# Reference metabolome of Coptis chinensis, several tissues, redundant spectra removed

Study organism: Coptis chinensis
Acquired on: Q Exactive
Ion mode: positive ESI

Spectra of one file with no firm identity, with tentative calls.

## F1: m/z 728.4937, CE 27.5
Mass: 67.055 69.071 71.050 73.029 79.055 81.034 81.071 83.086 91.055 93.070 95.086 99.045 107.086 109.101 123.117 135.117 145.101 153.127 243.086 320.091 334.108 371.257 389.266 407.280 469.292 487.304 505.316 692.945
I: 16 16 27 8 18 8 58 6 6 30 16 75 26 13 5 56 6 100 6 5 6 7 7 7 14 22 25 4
label: [C5H7+] [C5H9+] [C4H7O+] [C3H5O2+] [C6H7+] [C5H5O+] [C6H9+] [C6H11+] [C7H7+] [C7H9+] [C7H11+] [C5H7O2+] [C8H11+] [C8H13+] [C9H15+] [C10H15+] [C11H13+] [C10H17O+] [C11H15O6+] [C19H14NO4+] [C20H16NO4+] [C24H35O3+] - [C24H39O5+] - - - -
Tentative composition C39H70NO11+. Confidence 0.82.

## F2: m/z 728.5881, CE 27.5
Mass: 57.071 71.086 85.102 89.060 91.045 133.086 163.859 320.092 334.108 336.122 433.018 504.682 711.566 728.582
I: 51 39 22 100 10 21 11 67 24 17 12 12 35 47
label: [C4H9+] [C5H11+] [C6H13+] - - - - - - - - - - [C38H82NO11+ (precursor)]
Ion C38H82NO11+, likely [M+NH4]+ of C38H78O11; structure open. Confidence 0.85.
Possible structures for C38H78O11 [M+NH4]+ (probability): CCCCCCCCCCCCCCCCCCOCCOCCOCCOCCOCCOCCOCCOCCOCCOCCO 0.46; other 0.54

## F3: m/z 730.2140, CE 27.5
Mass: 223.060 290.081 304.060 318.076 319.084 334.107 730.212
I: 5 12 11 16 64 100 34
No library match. Ranked ion formulas (unconfirmed): C38H36NO14+ (97% of fragment height).

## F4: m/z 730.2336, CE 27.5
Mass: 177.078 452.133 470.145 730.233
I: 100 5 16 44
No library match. Ranked ion formulas (unconfirmed): C35H40NO16+ (100% of fragment height). Under C35H40NO16+: main product ions: 470.145 C24H24NO9+, 452.133 C24H22NO8+.

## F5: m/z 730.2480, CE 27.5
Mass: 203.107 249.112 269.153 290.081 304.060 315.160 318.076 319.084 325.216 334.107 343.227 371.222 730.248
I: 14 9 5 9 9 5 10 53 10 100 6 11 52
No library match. Ranked ion formulas (unconfirmed): C39H40NO13+ (100% of fragment height).

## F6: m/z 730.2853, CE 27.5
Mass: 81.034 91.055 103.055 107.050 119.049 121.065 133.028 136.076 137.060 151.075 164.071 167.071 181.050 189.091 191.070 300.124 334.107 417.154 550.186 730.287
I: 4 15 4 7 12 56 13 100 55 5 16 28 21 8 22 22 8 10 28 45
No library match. Ranked ion formulas (unconfirmed): C40H44NO12+ (95% of fragment height). The first would be C40H43NO12 as [M+H]+. Under C40H44NO12+: fragment formulas: 550.186 C33H28NO7+, 417.154 C22H25O8+, 334.107 C20H16NO4+, 300.124 C17H18NO4+, 191.070 C11H11O3+, 189.091 C12H13O2+, 181.050 C9H9O4+, 167.071 C9H11O3+, 164.071 C9H10NO2+, 151.075 C9H11O2+, 137.060 C8H9O2+, 136.076 C8H10NO+, 133.028 C8H5O2+, 121.065 C8H9O+, 119.049 C8H7O+, 107.050 C7H7O+, 103.055 C8H7+, 91.055 C7H7+, 81.034 C5H5O+.

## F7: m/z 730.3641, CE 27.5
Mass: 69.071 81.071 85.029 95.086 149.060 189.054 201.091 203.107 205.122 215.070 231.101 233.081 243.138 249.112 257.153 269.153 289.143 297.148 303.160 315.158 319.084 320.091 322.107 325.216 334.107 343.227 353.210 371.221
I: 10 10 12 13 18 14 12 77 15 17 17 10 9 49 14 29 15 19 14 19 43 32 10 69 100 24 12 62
label: [C5H9+] [C6H9+] [C4H5O2+] [C7H11+] [C9H9O2+] [C11H9O3+] [C13H13O2+] [C13H15O2+] [C13H17O2+] [C13H11O3+] [C14H15O3+] [C13H13O4+] [C16H19O2+] [C14H17O4+] [C17H21O2+] [C18H21O2+] [C17H21O4+] [C19H21O3+] [C18H23O4+] [C19H23O4+] [C19H13NO4+•] [C19H14NO4+] [C19H16NO4+] [C22H29O2+] [C20H16NO4+] [C22H31O3+] [C23H29O3+] [C23H31O4+]
Tentative composition C35H56NO15+. Confidence 0.60.

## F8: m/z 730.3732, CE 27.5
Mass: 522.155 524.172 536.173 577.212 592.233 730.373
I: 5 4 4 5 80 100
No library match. Ranked ion formulas (unconfirmed): C46H52NO7+ (85% of fragment height); C32H57N3NaO14+ (92% of fragment height).
